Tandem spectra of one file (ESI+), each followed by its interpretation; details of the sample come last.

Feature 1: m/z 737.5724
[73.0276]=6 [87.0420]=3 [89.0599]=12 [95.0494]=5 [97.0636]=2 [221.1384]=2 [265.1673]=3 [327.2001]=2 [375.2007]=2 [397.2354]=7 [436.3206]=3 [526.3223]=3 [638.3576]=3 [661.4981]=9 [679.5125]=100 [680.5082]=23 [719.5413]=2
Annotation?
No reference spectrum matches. No confident formula. Small ions: 89.0599 C4H9O2+, 73.0276 C3H5O2+. RT = 52 s

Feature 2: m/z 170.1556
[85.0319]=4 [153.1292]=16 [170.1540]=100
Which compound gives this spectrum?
The ion is C10H20NO+. Possibly formed in the source. RT = 59 s

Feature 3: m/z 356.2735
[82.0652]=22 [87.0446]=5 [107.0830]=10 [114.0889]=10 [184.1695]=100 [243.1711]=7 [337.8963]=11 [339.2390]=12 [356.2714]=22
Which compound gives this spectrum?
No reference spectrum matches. Tentative formulas, best first: C22H34N3O+ (score 0.12, explains 53%). Small ions: 82.0652 C5H8N+. RT = 61 s

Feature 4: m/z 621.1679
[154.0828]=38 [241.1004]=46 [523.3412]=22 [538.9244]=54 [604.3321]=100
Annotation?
Tentative composition C32H29O13+. Another ion of the same compound would help confirm this. RT = 160 s

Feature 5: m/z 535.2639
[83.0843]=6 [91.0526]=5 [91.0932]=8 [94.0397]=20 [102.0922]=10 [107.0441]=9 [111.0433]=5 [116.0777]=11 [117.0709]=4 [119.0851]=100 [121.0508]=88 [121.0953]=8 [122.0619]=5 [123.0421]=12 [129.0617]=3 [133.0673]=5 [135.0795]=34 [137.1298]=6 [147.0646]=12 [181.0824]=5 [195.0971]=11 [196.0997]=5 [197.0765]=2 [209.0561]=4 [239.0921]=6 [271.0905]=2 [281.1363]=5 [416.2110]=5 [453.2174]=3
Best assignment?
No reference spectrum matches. No confident formula. Small ions: 119.0851 C9H11+, 102.0922 C5H12NO+. RT = 164 s

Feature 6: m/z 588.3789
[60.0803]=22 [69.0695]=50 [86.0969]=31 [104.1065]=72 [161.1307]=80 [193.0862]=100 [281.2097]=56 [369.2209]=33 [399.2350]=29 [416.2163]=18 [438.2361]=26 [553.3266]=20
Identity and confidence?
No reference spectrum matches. No confident formula. Small ions: 104.1065 C5H14NO+, 86.0969 C5H12N+, 69.0695 C5H9+, 60.0803 C3H10N+. Possible markers: 104.1065 (choline), 86.0969 (leucine or isoleucine immonium). RT = 166 s

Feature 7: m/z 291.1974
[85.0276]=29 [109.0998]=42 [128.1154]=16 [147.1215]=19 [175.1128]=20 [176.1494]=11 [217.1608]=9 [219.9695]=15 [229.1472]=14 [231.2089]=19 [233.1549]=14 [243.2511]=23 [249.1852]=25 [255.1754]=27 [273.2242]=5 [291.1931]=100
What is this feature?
Tentative composition C18H27O3+. RT = 179 s

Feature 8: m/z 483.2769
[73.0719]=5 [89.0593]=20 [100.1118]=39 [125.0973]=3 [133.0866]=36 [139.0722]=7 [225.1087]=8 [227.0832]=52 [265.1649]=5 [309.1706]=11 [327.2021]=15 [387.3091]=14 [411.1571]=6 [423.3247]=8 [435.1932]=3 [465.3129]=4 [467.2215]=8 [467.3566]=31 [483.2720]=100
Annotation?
Tentative composition C27H40NaO6+. Another ion of the same compound would help confirm this. Estimated probability 0.70. RT = 180 s.
Assigned peaks: 483.2720: C27H40NaO6+ (precursor); 309.1706: C17H25O5+; 265.1649: C12H25O6+; 225.1087: C10H18NaO4+; 139.0722: C6H12NaO2+

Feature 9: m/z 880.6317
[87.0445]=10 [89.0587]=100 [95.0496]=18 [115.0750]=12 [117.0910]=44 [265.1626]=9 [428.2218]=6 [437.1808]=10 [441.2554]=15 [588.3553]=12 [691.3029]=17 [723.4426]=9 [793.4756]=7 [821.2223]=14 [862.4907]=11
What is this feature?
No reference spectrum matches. No confident formula. Small ions: 95.0496 C6H7O+, 89.0587 C4H9O2+, 87.0445 C4H7O2+. Possible markers: 89.0587 (polyethylene glycol unit). RT = 182 s

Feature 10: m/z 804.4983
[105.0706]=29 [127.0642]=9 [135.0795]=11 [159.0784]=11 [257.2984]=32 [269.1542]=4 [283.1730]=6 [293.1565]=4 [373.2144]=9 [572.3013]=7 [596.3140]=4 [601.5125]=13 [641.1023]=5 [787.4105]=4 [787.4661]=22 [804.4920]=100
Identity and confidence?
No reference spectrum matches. No confident formula. Mass differences fit NH3 to 787.4661. Small ions: 105.0706 C8H9+. RT = 183 s

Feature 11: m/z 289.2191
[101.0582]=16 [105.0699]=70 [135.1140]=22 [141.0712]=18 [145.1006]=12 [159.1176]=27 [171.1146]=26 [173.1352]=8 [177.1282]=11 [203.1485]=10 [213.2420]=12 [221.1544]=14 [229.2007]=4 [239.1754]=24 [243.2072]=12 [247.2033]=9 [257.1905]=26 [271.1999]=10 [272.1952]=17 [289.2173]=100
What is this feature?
Tentative composition C19H29O2+. RT = 192 s

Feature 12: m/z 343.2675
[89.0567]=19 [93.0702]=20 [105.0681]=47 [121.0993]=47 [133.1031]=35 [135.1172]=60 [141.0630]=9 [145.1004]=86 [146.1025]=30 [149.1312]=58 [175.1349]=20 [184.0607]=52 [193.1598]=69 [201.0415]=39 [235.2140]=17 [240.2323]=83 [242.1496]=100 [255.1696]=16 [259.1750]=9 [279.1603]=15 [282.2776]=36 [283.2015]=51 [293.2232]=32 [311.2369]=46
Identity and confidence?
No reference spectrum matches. No confident formula. Mass differences fit CH4O to 311.2369. Small ions: 135.1172 C10H15+, 93.0702 C7H9+. RT = 214 s

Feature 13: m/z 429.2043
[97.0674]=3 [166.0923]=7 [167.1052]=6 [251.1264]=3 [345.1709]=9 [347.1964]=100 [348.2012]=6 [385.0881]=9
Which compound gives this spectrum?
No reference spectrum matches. No confident formula. RT = 233 s

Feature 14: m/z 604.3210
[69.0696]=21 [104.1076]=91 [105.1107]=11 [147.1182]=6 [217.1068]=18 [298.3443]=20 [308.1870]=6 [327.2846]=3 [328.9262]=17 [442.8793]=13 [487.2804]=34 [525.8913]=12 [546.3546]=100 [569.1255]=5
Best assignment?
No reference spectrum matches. No confident formula. Small ions: 104.1076 C5H14NO+, 69.0696 C5H9+. Possible markers: 104.1076 (choline). RT = 250 s

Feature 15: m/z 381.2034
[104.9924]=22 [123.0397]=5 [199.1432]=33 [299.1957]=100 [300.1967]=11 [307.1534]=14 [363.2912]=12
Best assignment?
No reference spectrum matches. Tentative formulas, best first: C19H29N2O6+ (score 0.12, explains 90%). RT = 252 s

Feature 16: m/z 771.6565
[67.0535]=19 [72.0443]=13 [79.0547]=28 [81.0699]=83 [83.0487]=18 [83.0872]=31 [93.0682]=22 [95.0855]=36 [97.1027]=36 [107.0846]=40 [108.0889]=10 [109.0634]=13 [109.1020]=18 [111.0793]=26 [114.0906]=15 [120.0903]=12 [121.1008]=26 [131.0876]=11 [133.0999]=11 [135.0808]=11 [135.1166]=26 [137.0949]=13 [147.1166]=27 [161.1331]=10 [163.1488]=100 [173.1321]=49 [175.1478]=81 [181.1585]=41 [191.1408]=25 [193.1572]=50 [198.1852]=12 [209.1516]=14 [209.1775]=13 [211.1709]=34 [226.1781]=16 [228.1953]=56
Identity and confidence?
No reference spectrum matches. No confident formula. Small ions: 173.1321 C13H17+, 163.1488 C12H19+, 161.1331 C12H17+, 147.1166 C11H15+, 135.1166 C10H15+, 135.0808 C9H11O+, 121.1008 C9H13+, 109.1020 C8H13+, 95.0855 C7H11+, 81.0699 C6H9+, 79.0547 C6H7+, 72.0443 C3H6NO+, 67.0535 C5H7+. RT = 267 s

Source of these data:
MS platform: 6560 Q-TOF LC/MS
Study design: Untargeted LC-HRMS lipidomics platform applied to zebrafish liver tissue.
Run details: run type: pooled QC
Project: Lipidomics of zebrafish liver tissues
